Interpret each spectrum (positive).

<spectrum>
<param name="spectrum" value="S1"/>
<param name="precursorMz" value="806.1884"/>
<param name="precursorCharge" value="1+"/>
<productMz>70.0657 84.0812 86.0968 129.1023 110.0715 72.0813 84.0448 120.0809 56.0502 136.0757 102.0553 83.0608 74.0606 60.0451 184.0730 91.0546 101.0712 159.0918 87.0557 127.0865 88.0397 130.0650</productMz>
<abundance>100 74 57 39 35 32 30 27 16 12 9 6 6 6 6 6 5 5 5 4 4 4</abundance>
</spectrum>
By mass alone: 120.0809 C8H10N+, 110.0715 C5H8N3+, 102.0553 C4H8NO2+, 101.0712 C4H9N2O+, 91.0546 C7H7+, 86.0968 C5H12N+, 84.0812 C5H10N+, 84.0448 C4H6NO+, 83.0608 C4H7N2+, 74.0606 C3H8NO+, 72.0813 C4H10N+, 70.0657 C4H8N+, 60.0451 C2H6NO+, 56.0502 C3H6N+. Commonly read as 120.0809 (phenylalanine immonium), 110.0715 (histidine immonium), 84.0812 (lysine or pipecolate immonium), though other structures fit. RT = 6.0 min

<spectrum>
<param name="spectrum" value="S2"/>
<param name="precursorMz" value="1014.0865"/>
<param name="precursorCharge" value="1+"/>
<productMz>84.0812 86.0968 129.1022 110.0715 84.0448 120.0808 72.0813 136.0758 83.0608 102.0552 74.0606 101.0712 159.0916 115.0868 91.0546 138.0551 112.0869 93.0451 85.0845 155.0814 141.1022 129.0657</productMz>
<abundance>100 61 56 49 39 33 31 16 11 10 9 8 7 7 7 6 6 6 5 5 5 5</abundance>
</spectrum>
By mass alone: 159.0916 C10H11N2+, 120.0808 C8H10N+, 115.0868 C5H11N2O+, 112.0869 C5H10N3+, 110.0715 C5H8N3+, 102.0552 C4H8NO2+, 101.0712 C4H9N2O+, 93.0451 C5H5N2+, 91.0546 C7H7+, 86.0968 C5H12N+, 84.0812 C5H10N+, 84.0448 C4H6NO+, 83.0608 C4H7N2+, 74.0606 C3H8NO+, 72.0813 C4H10N+. Commonly read as 120.0808 (phenylalanine immonium), 110.0715 (histidine immonium), 86.0968 (leucine or isoleucine immonium), though other structures fit. RT = 6.0 min

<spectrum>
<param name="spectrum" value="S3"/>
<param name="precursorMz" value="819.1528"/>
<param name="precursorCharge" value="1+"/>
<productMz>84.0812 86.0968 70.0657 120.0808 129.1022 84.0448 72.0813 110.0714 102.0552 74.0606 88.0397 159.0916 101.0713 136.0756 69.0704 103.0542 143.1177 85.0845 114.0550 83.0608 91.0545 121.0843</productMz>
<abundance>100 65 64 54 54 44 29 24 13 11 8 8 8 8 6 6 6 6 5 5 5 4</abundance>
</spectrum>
By mass alone: 159.0916 C10H11N2+, 120.0808 C8H10N+, 114.0550 C5H8NO2+, 110.0714 C5H8N3+, 103.0542 C8H7+, 102.0552 C4H8NO2+, 101.0713 C4H9N2O+, 88.0397 C3H6NO2+, 86.0968 C5H12N+, 84.0812 C5H10N+, 84.0448 C4H6NO+, 83.0608 C4H7N2+, 74.0606 C3H8NO+, 72.0813 C4H10N+, 70.0657 C4H8N+, 69.0704 C5H9+. Commonly read as 120.0808 (phenylalanine immonium), 110.0714 (histidine immonium), 86.0968 (leucine or isoleucine immonium), though other structures fit. RT = 6.0 min

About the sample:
Species: Mus musculus
Acquired on: Q Exactive
Sample: material: heart slices; extract: methanol-water (1:1); latitude and longitude as deposited: 35.19 N, 97.44 W; treatment: carnitine; method: C8 column, positive mode, Q Exactive
Study: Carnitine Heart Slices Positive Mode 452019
